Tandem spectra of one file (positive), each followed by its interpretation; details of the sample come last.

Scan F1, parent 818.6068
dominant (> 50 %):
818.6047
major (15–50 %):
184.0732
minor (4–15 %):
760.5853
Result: C48H85NO7P+; most likely C48H84NO7P as [M+H]+. No structure assigned. Likely class: Glycerophospholipids. Observed at 396 s.
Fragment ions: 184.0732 = C5H15NO4P+ | 818.6047 = precursor

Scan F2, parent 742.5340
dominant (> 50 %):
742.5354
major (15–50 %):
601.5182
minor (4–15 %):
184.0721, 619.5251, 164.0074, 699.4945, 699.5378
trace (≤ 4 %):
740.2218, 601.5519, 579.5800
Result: Tentative composition C39H78NNaO8P+. Likely class: Glycerophospholipids. Observed at 440 s.
Fragment ions: 184.0721 = C9H12O4+• | 601.5182 = C37H70NaO4+ (loss of C2H8NO4P) | 601.5519 = C38H74NaO3+ (loss of CH4NO5P) | 619.5251 = C37H72NaO5+ (loss of C2H6NO3P) | 699.4945 = C37H73NaO8P+ (loss of C2H5N) | 742.5354 = precursor

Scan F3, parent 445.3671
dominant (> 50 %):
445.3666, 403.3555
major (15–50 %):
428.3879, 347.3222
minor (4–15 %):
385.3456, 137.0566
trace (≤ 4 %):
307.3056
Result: The ion is C29H49O3+. This scan alone may not settle the call. Observed at 387 s.
Possible structures (probability): CC(=O)Oc1cc(C)c2c(c1)CCC(C)(CCCC(C)CCCC(C)CCCC(C)C)O2 as [M+H]+ (0.14) | Alpha-Tocospiro A, CC(=O)C1(O)C(C)=C(C)C(=O)C12CCC(C)(CCCC(C)CCCC(C)CCCC(C)C)O2 as [M+H-H2O]+ (0.03) | something else (0.83)
Fragment ions: 385.3456 = C27H45O+ (loss of C2H4O2) | 403.3555 = C27H47O2+ (loss of C2H2O) | 445.3666 = precursor

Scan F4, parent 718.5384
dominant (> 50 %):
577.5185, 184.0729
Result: Tentative composition C39H77NO8P+. Likely class: Glycerophospholipids. Observed at 409 s.
Fragment ions: 184.0729 = C5H15NO4P+ | 577.5185 = C37H69O4+ (loss of C2H8NO4P)

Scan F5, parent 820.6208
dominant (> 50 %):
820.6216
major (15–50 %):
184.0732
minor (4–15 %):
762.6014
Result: C48H87NO7P+; most likely C48H86NO7P as [M+H]+. No structure assigned. Likely class: Glycerophospholipids. Observed at 428 s.
Fragment ions: 184.0732 = C5H15NO4P+ | 820.6216 = precursor

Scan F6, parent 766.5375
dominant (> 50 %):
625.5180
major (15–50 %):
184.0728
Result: The ion is C43H77NO8P+. Observed at 398 s.

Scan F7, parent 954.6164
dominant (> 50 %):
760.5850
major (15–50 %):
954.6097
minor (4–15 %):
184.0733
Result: Tentative composition C53H90NNaO10P+. Another ion of the same compound would help confirm this. Observed at 401 s.

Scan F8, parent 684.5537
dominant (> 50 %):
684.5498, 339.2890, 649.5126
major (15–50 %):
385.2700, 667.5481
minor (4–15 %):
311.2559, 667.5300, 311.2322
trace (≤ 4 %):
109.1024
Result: Tentative formulas, best first: C38H74N3O7+ (74% of fragment height). Observed at 453 s.

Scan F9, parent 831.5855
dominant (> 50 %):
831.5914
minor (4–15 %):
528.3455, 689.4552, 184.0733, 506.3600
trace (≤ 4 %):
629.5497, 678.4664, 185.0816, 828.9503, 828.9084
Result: Tentative composition C44H84N2O10P+. Another ion of the same compound would help confirm this. Observed at 423 s.
Fragment ions: 184.0733 = C5H15NO4P+ | 185.0816 = C9H13O4+ | 506.3600 = C26H53NO6P+ | 528.3455 = C28H51NO6P+ | 831.5914 = precursor

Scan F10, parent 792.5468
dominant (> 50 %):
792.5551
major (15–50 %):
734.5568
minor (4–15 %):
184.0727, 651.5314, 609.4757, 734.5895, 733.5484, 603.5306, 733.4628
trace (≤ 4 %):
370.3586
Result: Tentative composition C45H79NO8P+. Observed at 363 s.

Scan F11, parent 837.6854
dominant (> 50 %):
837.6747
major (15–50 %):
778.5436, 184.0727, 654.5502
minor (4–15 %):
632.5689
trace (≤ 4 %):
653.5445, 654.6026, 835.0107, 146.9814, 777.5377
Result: Tentative composition C49H94N2O6P+. Observed at 446 s.
Fragment ions: 184.0727 = C5H15NO4P+

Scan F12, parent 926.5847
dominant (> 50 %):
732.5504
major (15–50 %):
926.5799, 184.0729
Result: Tentative composition C51H86NNaO10P+. Another ion of the same compound would help confirm this. Observed at 364 s.

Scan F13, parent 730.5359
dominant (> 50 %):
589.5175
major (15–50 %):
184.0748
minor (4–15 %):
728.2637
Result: The ion is C40H77NO8P+. Likely class: Glycerophospholipids. This scan alone may not settle the call. Observed at 399 s.
Fragment ions: 589.5175 = C38H69O4+ (loss of C2H8NO4P)

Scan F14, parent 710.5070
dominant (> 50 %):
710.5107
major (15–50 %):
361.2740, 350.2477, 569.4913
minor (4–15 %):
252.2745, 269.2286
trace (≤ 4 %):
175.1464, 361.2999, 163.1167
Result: Tentative composition C40H73NO7P+. Observed at 377 s.
Fragment ions: 361.2740 = C23H37O3+ | 569.4913 = C38H65O3+ (loss of C2H8NO4P) | 710.5107 = precursor

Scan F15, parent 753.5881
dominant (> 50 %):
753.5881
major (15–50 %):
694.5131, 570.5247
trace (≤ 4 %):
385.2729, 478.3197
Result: C41H83N2NaO6P+; most likely C41H83N2O6P as [M+Na]+. No structure assigned. Likely class: Sphingolipids. Observed at 392 s.
Fragment ions: 694.5131 = C38H74NNaO6P+ (loss of C3H9N) | 753.5881 = precursor

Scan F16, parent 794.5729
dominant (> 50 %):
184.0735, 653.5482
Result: Tentative composition C45H81NO8P+. Likely class: Glycerophospholipids. Observed at 422 s.
Fragment ions: 184.0735 = C5H15NO4P+

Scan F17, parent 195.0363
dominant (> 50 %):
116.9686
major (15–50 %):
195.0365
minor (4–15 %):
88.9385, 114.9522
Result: Likely inorganic or metal-containing ion. Observed at 452 s.

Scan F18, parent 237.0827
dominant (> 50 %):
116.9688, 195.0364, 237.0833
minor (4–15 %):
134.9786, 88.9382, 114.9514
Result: Likely calcium adduct ion: CaC8H21O3S+. Observed at 452 s.

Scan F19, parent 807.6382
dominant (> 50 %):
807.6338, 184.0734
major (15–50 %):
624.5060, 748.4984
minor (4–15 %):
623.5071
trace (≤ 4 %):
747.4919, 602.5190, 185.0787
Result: Tentatively the lipid SM 42:5;O2 (C47H87N2O6P, [M+H]+). Observed at 388 s.
Fragment ions: 184.0734 = C5H15NO4P+ | 807.6338 = precursor

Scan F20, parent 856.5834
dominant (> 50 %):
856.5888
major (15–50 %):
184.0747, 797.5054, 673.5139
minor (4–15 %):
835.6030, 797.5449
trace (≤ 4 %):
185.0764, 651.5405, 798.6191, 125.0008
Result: The ion is C48H84NNaO8P+. This scan alone may not settle the call. Observed at 406 s.

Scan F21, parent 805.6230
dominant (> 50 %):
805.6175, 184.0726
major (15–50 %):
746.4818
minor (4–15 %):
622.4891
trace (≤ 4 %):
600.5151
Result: C47H86N2O6P+; most likely C47H85N2O6P as [M+H]+. No structure assigned. Likely class: Sphingolipids. This scan alone may not settle the call. Observed at 363 s.
Fragment ions: 184.0726 = C5H15NO4P+ | 805.6175 = precursor

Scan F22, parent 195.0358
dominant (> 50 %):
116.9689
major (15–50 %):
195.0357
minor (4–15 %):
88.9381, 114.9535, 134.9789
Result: Likely inorganic or metal-containing ion. Observed at 417 s.

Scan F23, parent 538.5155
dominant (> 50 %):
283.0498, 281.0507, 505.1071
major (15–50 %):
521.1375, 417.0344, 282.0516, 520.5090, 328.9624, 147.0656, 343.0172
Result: The ion is C34H68NO3+. Much of the strong signal is not assigned to this ion. Observed at 412 s.

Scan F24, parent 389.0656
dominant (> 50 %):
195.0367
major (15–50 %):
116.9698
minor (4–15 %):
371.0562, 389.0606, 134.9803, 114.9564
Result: The ion at 195.0367 would be the monomer if this is a proton-bound dimer. Precursor loses H2O to 371.0562. Tentative formulas, best first: C19H13F3N2O2P+ (92% of fragment height). Observed at 417 s.

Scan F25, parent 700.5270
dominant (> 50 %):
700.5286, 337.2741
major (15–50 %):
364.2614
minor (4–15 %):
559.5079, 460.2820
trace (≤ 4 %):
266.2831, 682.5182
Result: Tentatively the lipid PE O-34:3 (C39H74NO7P, [M+H]+). Observed at 402 s.
Fragment ions: 266.2831 = C18H36N+ | 337.2741 = C21H37O3+ | 364.2614 = C18H39NO4P+ | 460.2820 = C23H43NO6P+ | 559.5079 = C37H67O3+ (loss of C2H8NO4P) | 682.5182 = C39H73NO6P+ (loss of H2O) | 700.5286 = precursor

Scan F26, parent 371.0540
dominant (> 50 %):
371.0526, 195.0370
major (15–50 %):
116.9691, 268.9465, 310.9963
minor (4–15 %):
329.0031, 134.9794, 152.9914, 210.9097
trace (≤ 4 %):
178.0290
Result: Likely metal adduct ion. Observed at 452 s.

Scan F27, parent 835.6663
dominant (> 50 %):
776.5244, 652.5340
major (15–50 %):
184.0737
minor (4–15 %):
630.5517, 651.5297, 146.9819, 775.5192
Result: Tentative composition C49H92N2O6P+. Observed at 423 s.

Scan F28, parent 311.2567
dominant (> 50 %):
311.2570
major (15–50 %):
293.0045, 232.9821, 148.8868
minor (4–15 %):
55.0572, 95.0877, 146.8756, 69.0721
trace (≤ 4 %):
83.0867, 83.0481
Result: Tentative composition C19H35O3+. This spectrum alone may not be enough to confirm it. Observed at 449 s.

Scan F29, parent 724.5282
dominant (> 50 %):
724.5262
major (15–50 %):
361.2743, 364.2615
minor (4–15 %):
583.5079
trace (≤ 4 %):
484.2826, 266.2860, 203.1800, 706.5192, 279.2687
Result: Tentatively the lipid PE O-36:5 (C41H74NO7P, [M+H]+). Observed at 402 s.
Fragment ions: 203.1800 = C15H23+ | 266.2860 = C18H36N+ | 279.2687 = C19H35O+ | 361.2743 = C23H37O3+ | 364.2615 = C18H39NO4P+ | 484.2826 = C25H43NO6P+ | 583.5079 = C39H67O3+ (loss of C2H8NO4P) | 706.5192 = C41H73NO6P+ (loss of H2O) | 724.5262 = precursor

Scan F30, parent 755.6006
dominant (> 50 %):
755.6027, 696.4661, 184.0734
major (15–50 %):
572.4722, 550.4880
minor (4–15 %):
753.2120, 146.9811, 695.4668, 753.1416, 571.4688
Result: The ion is C41H85N2NaO6P+. Another ion of the same compound would help confirm this. Observed at 362 s.

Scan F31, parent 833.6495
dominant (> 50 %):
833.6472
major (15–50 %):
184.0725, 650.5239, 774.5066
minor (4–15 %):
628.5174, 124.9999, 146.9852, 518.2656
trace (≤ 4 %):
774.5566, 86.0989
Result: Tentatively the lipid SM 44:6;O2 (C49H89N2O6P, [M+H]+). Observed at 399 s.

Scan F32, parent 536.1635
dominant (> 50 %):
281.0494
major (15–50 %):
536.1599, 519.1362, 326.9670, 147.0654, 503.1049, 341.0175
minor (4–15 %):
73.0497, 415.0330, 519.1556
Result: Likely siloxane background ion. Observed at 414 s.

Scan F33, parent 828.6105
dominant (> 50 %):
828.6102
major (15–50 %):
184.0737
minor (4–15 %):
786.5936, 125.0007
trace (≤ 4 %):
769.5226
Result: C46H87NO9P+; most likely C46H86NO9P as [M+H]+. No structure assigned. Observed at 405 s.
Fragment ions: 125.0007 = C2H6O4P+ | 184.0737 = C5H15NO4P+ | 828.6102 = precursor

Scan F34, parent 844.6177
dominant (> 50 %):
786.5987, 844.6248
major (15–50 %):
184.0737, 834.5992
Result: Tentative composition C48H88NNaO7P+. This scan alone may not settle the call. Observed at 404 s.

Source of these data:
Sample origin: Homo sapiens
This injection: method: QTOF positive mode; material: plasma
Project: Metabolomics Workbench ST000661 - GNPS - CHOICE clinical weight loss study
